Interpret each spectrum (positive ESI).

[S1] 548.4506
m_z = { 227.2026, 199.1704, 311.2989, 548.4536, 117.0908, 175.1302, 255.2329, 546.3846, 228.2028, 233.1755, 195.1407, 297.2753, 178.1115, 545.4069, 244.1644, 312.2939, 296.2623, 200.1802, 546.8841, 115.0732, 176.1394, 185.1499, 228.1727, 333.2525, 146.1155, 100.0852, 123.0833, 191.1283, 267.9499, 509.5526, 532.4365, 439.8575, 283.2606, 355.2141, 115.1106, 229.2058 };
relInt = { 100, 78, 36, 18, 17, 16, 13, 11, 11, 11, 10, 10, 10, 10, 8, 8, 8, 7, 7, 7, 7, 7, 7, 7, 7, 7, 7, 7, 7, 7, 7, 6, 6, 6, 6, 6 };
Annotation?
Composition C30H62NO7+; not identified further. A better scan would help confirm this. RT = 8.8 min

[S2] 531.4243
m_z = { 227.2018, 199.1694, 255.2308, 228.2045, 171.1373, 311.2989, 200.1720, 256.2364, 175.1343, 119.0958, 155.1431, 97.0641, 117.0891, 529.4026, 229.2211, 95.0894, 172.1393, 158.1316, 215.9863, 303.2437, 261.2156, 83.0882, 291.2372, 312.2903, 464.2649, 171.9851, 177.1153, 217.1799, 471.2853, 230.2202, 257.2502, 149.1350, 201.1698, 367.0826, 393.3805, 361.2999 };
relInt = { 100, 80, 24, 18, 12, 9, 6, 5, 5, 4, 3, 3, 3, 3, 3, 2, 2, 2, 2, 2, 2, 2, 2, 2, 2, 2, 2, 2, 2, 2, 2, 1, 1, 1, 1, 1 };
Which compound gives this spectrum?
Best ion formula, uncertain: C30H59O7+. A better scan would help confirm this. RT = 8.8 min

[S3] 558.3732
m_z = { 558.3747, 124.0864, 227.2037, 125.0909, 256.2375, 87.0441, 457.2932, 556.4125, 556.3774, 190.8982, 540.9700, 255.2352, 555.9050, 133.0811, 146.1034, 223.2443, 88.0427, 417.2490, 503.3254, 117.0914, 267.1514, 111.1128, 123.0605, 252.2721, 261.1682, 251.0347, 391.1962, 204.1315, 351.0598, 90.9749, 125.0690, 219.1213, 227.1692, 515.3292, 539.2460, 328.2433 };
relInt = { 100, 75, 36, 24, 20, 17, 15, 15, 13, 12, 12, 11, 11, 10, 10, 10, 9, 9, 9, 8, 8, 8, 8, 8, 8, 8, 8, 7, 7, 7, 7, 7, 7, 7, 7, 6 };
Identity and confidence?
Fragments with one fitting formula: 124.0864 C6H10N3+, 117.0914 C6H13O2+, 87.0441 C4H7O2+. RT = 9.1 min

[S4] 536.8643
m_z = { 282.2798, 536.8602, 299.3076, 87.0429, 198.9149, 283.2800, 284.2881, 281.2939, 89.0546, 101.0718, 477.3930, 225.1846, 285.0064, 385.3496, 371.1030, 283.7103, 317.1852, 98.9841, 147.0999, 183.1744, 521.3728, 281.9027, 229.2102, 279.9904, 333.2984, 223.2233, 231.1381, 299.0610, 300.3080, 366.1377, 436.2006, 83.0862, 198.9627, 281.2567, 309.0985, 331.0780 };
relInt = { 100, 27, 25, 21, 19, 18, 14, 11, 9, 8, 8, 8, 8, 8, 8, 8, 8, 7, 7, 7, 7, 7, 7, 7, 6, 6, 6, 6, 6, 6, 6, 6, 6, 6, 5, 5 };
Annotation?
Fragments with one fitting formula: 87.0429 C4H7O2+, 83.0862 C6H11+. RT = 9.1 min

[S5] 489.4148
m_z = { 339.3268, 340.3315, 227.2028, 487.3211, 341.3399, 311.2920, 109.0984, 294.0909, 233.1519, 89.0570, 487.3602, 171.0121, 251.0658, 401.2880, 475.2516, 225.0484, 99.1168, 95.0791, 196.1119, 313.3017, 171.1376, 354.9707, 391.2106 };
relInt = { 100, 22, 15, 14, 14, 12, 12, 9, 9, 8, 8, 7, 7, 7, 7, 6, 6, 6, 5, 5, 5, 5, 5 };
annotation = ["C22H43O2+", "", "", "", "C22H45O2+", "C20H39O2+", "", "", "C15H21O2+", "", "", "", "", "", "", "", "C7H15+", "", "", "", "C10H19O2+", "", ""]
Identity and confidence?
Best ion formula, uncertain: C28H57O6+. A better scan would help confirm this. Estimated probability 0.79. RT = 8.7 min

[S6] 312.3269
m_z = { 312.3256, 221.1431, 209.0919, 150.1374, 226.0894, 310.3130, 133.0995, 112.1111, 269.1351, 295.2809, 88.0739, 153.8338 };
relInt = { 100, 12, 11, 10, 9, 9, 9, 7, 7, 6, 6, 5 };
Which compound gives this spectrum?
Best ion formula, uncertain: C20H42NO+. A better scan would help confirm this. RT = 9.0 min

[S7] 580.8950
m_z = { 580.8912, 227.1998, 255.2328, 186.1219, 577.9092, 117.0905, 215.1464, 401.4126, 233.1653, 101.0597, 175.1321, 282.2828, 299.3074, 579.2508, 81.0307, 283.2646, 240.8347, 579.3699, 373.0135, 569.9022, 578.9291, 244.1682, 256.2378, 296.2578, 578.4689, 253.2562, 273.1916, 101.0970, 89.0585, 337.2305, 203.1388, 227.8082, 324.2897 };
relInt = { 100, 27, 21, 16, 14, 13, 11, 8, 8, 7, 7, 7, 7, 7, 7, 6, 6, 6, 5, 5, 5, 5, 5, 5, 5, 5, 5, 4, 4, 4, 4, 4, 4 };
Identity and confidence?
Fragments with one fitting formula: 101.0597 C5H9O2+, 89.0585 C4H9O2+. Commonly read as 89.0585 (polyethylene glycol unit), though other structures fit. RT = 9.1 min

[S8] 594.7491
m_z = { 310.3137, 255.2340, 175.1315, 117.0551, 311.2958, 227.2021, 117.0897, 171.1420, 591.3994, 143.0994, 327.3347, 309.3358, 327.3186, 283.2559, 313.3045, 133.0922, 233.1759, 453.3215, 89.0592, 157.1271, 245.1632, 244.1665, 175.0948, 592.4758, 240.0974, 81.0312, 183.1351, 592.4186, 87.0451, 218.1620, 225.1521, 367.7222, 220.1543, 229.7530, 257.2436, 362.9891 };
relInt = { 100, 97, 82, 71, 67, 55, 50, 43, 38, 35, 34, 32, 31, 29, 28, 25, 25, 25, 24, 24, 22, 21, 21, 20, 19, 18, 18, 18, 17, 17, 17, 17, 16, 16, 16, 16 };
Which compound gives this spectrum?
Fragments with one fitting formula: 117.0551 C5H9O3+, 89.0592 C4H9O2+. Commonly read as 89.0592 (polyethylene glycol unit), though other structures fit. RT = 8.8 min

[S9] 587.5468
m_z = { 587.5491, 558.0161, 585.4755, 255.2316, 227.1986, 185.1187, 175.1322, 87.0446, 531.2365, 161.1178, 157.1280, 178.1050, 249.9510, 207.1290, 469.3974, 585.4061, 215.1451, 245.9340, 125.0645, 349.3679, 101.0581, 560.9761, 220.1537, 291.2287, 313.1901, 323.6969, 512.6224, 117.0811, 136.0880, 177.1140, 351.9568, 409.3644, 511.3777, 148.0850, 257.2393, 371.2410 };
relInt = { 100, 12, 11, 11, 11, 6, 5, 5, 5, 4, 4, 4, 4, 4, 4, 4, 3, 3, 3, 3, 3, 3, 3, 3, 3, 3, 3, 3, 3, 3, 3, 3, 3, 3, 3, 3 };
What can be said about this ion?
Best ion formula, uncertain: C36H72N2NaO2+. This ion alone may not settle the call. RT = 9.1 min

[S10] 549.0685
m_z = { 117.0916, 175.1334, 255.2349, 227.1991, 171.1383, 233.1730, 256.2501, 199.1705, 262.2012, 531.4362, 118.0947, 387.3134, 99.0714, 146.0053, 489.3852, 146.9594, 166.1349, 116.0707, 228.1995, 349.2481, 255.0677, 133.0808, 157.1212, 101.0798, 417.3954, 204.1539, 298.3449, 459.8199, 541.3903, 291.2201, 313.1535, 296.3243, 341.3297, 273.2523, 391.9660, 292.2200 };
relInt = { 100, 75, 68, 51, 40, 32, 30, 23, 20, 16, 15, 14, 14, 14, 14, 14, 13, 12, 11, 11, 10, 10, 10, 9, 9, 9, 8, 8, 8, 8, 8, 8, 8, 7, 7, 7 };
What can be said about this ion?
Fragments with one fitting formula: 171.1383 C10H19O2+, 117.0916 C6H13O2+, 116.0707 C5H10NO2+. RT = 8.8 min

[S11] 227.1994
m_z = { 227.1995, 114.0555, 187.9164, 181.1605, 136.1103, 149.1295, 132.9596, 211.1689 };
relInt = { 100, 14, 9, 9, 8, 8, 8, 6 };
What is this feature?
Best ion formula, uncertain: C14H27O2+. A better scan would help confirm this. RT = 8.9 min

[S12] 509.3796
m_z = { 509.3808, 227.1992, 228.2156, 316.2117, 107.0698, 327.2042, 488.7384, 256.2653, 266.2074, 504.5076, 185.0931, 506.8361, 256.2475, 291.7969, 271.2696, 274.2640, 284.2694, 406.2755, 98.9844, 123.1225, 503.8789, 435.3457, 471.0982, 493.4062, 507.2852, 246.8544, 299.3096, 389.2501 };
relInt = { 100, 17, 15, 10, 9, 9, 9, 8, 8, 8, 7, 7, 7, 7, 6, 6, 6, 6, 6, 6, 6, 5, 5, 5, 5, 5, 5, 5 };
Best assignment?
Best ion formula, uncertain: C28H54NaO6+. This ion alone may not settle the call. RT = 8.9 min

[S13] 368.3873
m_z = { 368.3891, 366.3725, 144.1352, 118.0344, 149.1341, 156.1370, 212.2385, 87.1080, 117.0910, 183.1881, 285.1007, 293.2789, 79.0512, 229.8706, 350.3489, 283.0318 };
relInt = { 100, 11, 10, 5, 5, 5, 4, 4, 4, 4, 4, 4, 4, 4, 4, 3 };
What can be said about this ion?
Best ion formula, uncertain: C24H50NO+. RT = 8.9 min

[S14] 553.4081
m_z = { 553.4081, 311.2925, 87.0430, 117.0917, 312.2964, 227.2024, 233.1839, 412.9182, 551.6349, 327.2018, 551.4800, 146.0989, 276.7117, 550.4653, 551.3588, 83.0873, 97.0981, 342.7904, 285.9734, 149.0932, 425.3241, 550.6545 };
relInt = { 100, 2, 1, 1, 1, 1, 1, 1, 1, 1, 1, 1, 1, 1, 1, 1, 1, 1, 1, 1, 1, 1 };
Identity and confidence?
Best ion formula, uncertain: C30H58NaO7+. A better scan would help confirm this. RT = 8.7 min

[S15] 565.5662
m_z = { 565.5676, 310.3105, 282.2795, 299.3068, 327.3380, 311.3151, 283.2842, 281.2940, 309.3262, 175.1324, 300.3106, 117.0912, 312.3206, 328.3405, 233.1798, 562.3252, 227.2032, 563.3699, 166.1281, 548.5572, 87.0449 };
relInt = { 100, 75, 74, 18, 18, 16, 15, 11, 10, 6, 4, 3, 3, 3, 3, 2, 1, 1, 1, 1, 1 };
annotation = ["C36H73N2O2+ (precursor)", "C20H40NO+", "C18H36NO+", "C18H39N2O+", "C20H43N2O+", "", "", "C18H37N2+", "C20H41N2+", "", "", "C6H13O2+", "", "", "", "", "", "", "", "", ""]
What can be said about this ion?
Likely N-[2-(hexadecanoylamino)ethyl]octadecanamide, CCCCCCCCCCCCCCCCCC(=O)NCCNC(=O)CCCCCCCCCCCCCCC or a close isomer (C36H72N2O2, [M+H]+). Likely class: Fatty Acyls. Estimated probability 0.73. RT = 9.0 min.
Ranked candidates for C36H72N2O2 [M+H]+: N-[2-(hexadecanoylamino)ethyl]octadecanamide, CCCCCCCCCCCCCCCCCC(=O)NCCNC(=O)CCCCCCCCCCCCCCC: 0.73 | not listed: 0.27

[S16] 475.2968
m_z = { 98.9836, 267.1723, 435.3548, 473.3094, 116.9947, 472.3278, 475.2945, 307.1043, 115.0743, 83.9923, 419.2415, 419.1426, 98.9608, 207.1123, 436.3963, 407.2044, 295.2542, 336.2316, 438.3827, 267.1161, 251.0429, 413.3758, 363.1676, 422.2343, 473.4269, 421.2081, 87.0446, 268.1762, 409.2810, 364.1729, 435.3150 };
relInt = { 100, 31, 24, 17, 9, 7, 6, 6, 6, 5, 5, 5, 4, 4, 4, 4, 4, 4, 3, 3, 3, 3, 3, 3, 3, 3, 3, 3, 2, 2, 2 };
annotation = ["H4O4P+", "", "", "", "", "", "C28H44O4P+ (precursor)", "", "", "", "", "", "", "", "", "", "", "", "", "", "", "", "", "", "", "", "", "", "", "", ""]
Annotation?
Best ion formula, uncertain: C28H44O4P+. A better scan would help confirm this. Estimated probability 0.73. RT = 9.0 min

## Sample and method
Source: Homo sapiens
Mass spectrometer: maXis impact HD
Run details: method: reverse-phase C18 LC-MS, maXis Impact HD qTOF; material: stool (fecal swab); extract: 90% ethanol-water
Project: American Gut Phase 1 - Metabolomics
